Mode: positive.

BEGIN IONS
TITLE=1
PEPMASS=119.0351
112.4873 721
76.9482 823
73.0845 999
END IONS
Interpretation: Ion formula probably C5H3N4+. This ion alone may not settle the call. Much of the strong signal is not assigned to this ion. RT = 273 s Energy setting: 53.

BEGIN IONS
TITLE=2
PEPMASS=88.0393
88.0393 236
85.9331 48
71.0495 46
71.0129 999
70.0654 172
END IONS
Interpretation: The ion is C3H6NO2+. A better scan would help confirm this. RT = 298 s Energy setting: 53.
Peak formulas, by exact mass: 71.0129 C3H3O2+ loss of NH3; 88.0393 C3H6NO2+ precursor

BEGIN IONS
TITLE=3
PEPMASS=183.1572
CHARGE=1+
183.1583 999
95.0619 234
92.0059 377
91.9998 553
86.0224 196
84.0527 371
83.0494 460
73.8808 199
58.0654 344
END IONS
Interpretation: The ion is C11H20NO+. The selected precursor is its M+1 isotope peak. RT = 334 s Energy setting: 53.

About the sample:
Sample origin: Mus musculus
MS platform: Thermo Q Exactive Orbitrap
Study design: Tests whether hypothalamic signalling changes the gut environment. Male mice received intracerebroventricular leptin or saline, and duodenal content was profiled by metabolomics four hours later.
Run details: time: 4 h after injection; treatment: intracerebroventricular leptin; material: duodenum intestinal content; dose: 3 µg per mouse; chromatography: HILIC; Merck SeQuant ZIC-HILIC (150 x 2.1 mm, 5 µm)
Study: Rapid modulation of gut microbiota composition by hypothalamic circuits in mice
